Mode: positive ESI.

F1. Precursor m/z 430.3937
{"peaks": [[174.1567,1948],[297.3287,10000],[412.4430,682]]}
Ion formula C25H52NO4+; adduct and structure open. This scan alone may not settle the call. Much of the strong signal is not assigned to this ion. tR 2769 s.

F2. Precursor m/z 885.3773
{"peaks": [[91.0554,1437,"C7H7+"],[119.0869,10000,"C9H11+"],[377.0588,1085],[455.1065,850],[495.1387,968],[571.1710,1522],[611.2028,681],[649.2191,4182],[689.2509,5684],[729.2827,1642,"C41H47O8P2+ (C12H12 lost)"],[767.2977,4172],[807.3305,4172,"C47H53O8P2+ (C6H6 lost)"],[885.3777,1888,"precursor"]]}
Ion C53H59O8P2+, likely [M+H]+ of C53H58O8P2; structure open. tR 2777 s.
Ranked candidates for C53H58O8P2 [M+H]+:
CC(C)(c1ccccc1)c1ccc(OP2(=O)OCC3(CO2)COP(=O)(Oc2ccc(C(C)(C)c4ccccc4)cc2C(C)(C)c2ccccc2)OC3)c(C(C)(C)c2ccccc2)c1 0.54
none of these 0.46

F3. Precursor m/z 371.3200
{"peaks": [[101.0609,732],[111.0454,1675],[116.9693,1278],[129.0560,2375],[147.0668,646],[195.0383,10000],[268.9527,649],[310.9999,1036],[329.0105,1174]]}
Ion formula C22H43O4+; adduct and structure open. Much of the strong signal is not assigned to this ion. tR 2812 s.

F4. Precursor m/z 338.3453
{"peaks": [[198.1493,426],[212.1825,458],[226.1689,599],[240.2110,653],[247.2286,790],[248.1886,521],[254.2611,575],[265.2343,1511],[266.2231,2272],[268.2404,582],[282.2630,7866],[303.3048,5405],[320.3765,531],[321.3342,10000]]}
Ion formula C22H44NO+; adduct and structure open. This scan alone may not settle the call. Much of the strong signal is not assigned to this ion. tR 2813 s.

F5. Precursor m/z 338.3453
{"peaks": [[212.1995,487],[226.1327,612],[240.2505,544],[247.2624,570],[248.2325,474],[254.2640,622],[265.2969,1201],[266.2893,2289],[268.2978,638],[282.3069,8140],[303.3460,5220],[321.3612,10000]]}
Ion formula C22H44NO+; adduct and structure open. This scan alone may not settle the call. Much of the strong signal is not assigned to this ion. tR 2814 s.

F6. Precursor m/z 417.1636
{"peaks": [[117.0113,8682],[147.0220,2401,"C5H8O3P+"],[147.1184,1827,"C11H15+"],[159.0223,356,"C6H8O3P+"],[165.0330,2561],[210.9940,685,"C5H9O5P2+"],[223.0540,409,"C11H12O3P+ (C8H19O3P lost)"],[229.0051,1965,"C5H11O6P2+ (C14H20 lost)"],[305.0369,958,"C11H15O6P2+ (C8H16 lost)"],[331.0885,357,"C14H21O5P2+ (C5H10O lost)"],[361.1003,2676,"C15H23O6P2+ (C4H8 lost)"],[387.1528,371,"C18H29O5P2+ (CH2O lost)"],[400.3614,559],[417.1634,10000,"precursor"]]}
Tentatively CC(C)(C)c1ccc(OP2OCC3(COP(O)OC3)CO2)c(C(C)(C)C)c1 or a related isomer (C19H30O6P2, [M+H]+). tR 2819 s.
Ranked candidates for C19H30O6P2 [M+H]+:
CC(C)(C)c1ccc(OP2OCC3(COP(O)OC3)CO2)c(C(C)(C)C)c1 0.35
CC(C)(C)c1cccc(C(C)(C)C)c1OP1OCC2(COP(O)OC2)CO1 (in silico) 0.03
none of these 0.62

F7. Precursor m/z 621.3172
{"peaks": [[241.1801,714],[271.2236,1289],[279.1248,528],[335.1785,1725],[433.2081,1388,"C24H35O3P2+ (C9H16O4 lost)"],[453.1657,458,"C22H31O6P2+ (C11H20O lost)"],[509.2167,4060],[565.2895,10000,"C30H47O6P2+ (C3H4O lost)"]]}
Ion C33H51O7P2+, likely [M+H]+ of C33H50O7P2; structure open. This scan alone may not settle the call. tR 2825 s.
Ranked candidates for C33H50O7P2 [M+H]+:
CC(C)(C)c1ccc(OP2OCC3(CO2)COP(=O)(Oc2ccc(C(C)(C)C)cc2C(C)(C)C)OC3)c(C(C)(C)C)c1 0.29
CC(C)(C)c1ccc(OP2(=O)OCC3(CO2)COP(=O)(c2ccc(C(C)(C)C)cc2C(C)(C)C)OC3)c(C(C)(C)C)c1 (in silico) 0.03
none of these 0.68

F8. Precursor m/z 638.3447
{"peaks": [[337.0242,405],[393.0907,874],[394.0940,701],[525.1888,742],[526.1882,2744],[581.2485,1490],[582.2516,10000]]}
Best ion formula, uncertain: C33H54NO7P2+. Another ion of the same compound would help confirm this. Much of the strong signal is not assigned to this ion. tR 2825 s.

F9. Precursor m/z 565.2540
{"peaks": [[159.0817,1493,"C11H11O+"],[175.0170,521,"C6H8O4P+"],[193.0433,621],[213.1657,1000,"C16H21+"],[215.1452,4089,"C15H19O+"],[223.0540,8208,"C11H12O3P+"],[241.0641,1354,"C11H14O4P+"],[243.1773,682,"C17H23O+"],[271.2084,5396,"C19H27O+"],[279.1171,7285],[282.2824,853],[297.1288,1147],[310.3137,981],[335.1799,2076],[377.0950,2340,"C15H23O7P2+ (C14H20 lost)"],[397.0654,943,"C17H19O7P2+ (C12H24 lost)"],[453.1271,6270,"C21H27O7P2+ (C8H16 lost)"],[509.1904,10000,"C25H35O7P2+ (C4H8 lost)"],[565.2533,6089,"precursor"]]}
Best ion formula, uncertain: C29H43O7P2+. tR 2826 s.

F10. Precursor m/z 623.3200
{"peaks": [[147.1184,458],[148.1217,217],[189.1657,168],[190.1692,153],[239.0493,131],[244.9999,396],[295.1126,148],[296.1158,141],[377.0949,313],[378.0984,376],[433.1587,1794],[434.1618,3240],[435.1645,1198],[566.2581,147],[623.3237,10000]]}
Best ion formula, uncertain: C33H51O7P2+. The selected precursor is its M+2 isotope peak. tR 2828 s.

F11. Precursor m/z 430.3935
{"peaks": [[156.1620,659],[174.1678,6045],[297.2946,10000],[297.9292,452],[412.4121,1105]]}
Ion formula C25H52NO4+; adduct and structure open. This scan alone may not settle the call. Much of the strong signal is not assigned to this ion. tR 2830 s.

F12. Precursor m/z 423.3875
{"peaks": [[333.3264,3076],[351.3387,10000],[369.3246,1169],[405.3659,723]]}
Best ion formula, uncertain: C27H51O3+. This scan alone may not settle the call. Much of the strong signal is not assigned to this ion. tR 2859 s.

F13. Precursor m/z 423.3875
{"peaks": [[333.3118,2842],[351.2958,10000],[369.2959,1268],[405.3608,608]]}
Best ion formula, uncertain: C27H51O3+. This scan alone may not settle the call. Much of the strong signal is not assigned to this ion. tR 2860 s.

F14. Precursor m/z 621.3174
{"peaks": [[241.2201,780,"C15H29O2+"],[271.2214,1360],[279.1227,591],[335.2141,1627],[433.2126,1387,"C24H35O3P2+ (C9H16O4 lost)"],[453.1963,512],[509.2686,4446],[565.2909,10000,"C30H47O6P2+ (C3H4O lost)"],[565.9731,474]]}
Ion C33H51O7P2+, likely [M+H]+ of C33H50O7P2; structure open. This scan alone may not settle the call. tR 2890 s.
Ranked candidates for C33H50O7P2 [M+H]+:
CC(C)(C)c1ccc(OP2OCC3(CO2)COP(=O)(Oc2ccc(C(C)(C)C)cc2C(C)(C)C)OC3)c(C(C)(C)C)c1 0.29
CC(C)(C)c1ccc(OP2(=O)OCC3(CO2)COP(=O)(c2ccc(C(C)(C)C)cc2C(C)(C)C)OC3)c(C(C)(C)C)c1 (in silico) 0.03
none of these 0.68

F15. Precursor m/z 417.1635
{"peaks": [[117.0112,5801],[147.0220,1624,"C5H8O3P+"],[147.1184,904,"C11H15+"],[165.0329,1887],[210.9942,468,"C5H9O5P2+"],[229.0049,1411,"C5H11O6P2+ (C14H20 lost)"],[304.2640,792],[305.0368,735,"C11H15O6P2+ (C8H16 lost)"],[331.0892,395,"C14H21O5P2+ (C5H10O lost)"],[361.1002,2308,"C15H23O6P2+ (C4H8 lost)"],[387.1526,447,"C18H29O5P2+ (CH2O lost)"],[417.1632,10000,"precursor"]]}
Tentatively CC(C)(C)c1ccc(OP2OCC3(COP(O)OC3)CO2)c(C(C)(C)C)c1 or a related isomer (C19H30O6P2, [M+H]+). tR 2910 s.
Ranked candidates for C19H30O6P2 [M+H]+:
CC(C)(C)c1ccc(OP2OCC3(COP(O)OC3)CO2)c(C(C)(C)C)c1 0.35
CC(C)(C)c1cccc(C(C)(C)C)c1OP1OCC2(COP(O)OC2)CO1 (in silico) 0.03
none of these 0.62

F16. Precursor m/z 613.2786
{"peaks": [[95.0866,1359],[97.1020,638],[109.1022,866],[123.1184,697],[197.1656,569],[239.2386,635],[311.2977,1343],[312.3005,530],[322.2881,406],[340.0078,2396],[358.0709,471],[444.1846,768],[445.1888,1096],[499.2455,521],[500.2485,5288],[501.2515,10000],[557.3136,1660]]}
Fragments with one fitting formula: 123.1184 C9H15+, 109.1022 C8H13+, 97.1020 C7H13+, 95.0866 C7H11+. No formula scored well. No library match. tR 2912 s.

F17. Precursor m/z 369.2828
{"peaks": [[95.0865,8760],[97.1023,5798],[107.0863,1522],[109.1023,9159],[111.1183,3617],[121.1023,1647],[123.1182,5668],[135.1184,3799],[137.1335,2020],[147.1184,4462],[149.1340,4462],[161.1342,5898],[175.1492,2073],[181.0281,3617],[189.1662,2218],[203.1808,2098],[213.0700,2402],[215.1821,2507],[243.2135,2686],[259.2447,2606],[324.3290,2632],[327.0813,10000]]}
Fragments with one fitting formula: 161.1342 C12H17+, 149.1340 C11H17+, 147.1184 C11H15+, 137.1335 C10H17+, 135.1184 C10H15+, 123.1182 C9H15+, 121.1023 C9H13+, 111.1183 C8H15+, 109.1023 C8H13+, 107.0863 C8H11+, 97.1023 C7H13+, 95.0865 C7H11+. No formula scored well. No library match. tR 2924 s.

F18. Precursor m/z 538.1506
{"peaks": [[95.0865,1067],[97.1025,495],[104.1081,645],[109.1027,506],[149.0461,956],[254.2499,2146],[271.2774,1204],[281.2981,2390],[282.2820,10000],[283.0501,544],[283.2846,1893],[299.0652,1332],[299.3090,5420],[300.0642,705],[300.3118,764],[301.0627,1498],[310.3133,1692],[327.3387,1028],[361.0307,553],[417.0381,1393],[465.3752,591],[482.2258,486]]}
Fragments with one fitting formula: 109.1027 C8H13+, 104.1081 C5H14NO+, 95.0865 C7H11+. No formula scored well. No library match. tR 2940 s.

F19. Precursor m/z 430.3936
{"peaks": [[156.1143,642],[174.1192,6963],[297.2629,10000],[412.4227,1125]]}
Ion formula C25H52NO4+; adduct and structure open. This scan alone may not settle the call. Much of the strong signal is not assigned to this ion. tR 2947 s.

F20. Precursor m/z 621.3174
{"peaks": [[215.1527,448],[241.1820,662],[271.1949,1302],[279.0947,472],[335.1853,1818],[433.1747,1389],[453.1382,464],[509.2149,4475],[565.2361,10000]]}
Ion formula C33H51O7P2+; adduct and structure open. This scan alone may not settle the call. Much of the strong signal is not assigned to this ion. tR 2953 s.

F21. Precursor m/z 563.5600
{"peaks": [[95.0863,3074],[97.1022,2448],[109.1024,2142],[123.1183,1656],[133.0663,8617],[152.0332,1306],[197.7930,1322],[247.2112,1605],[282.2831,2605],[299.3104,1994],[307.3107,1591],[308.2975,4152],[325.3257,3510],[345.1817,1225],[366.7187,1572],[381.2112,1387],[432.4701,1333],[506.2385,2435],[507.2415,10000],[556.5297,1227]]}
Fragments with one fitting formula: 123.1183 C9H15+, 109.1024 C8H13+, 97.1022 C7H13+, 95.0863 C7H11+. No formula scored well. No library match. tR 2964 s.

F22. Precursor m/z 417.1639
{"peaks": [[117.0112,10000],[147.0220,2800,"C5H8O3P+"],[147.1183,2368,"C11H15+"],[159.0224,507,"C6H8O3P+"],[165.0329,2854],[210.9941,664,"C5H9O5P2+"],[215.0851,410,"C10H16O3P+"],[223.0540,489,"C11H12O3P+ (C8H19O3P lost)"],[229.0048,2583,"C5H11O6P2+ (C14H20 lost)"],[305.0371,1119,"C11H15O6P2+ (C8H16 lost)"],[361.1003,2712,"C15H23O6P2+ (C4H8 lost)"],[417.1631,9678,"precursor"]]}
Tentatively CC(C)(C)c1ccc(OP2OCC3(COP(O)OC3)CO2)c(C(C)(C)C)c1 or a related isomer (C19H30O6P2, [M+H]+). tR 2985 s.
Ranked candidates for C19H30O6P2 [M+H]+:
CC(C)(C)c1ccc(OP2OCC3(COP(O)OC3)CO2)c(C(C)(C)C)c1 0.35
CC(C)(C)c1cccc(C(C)(C)C)c1OP1OCC2(COP(O)OC2)CO1 (in silico) 0.03
none of these 0.62

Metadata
Organism: Mus musculus
MS platform: LTQ Orbitrap Velos
Preparation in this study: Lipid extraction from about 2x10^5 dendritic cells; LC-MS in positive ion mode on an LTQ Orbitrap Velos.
Treatment: mock inoculum
Method: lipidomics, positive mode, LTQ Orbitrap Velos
Time: 4 h
Material: dendritic cells
Data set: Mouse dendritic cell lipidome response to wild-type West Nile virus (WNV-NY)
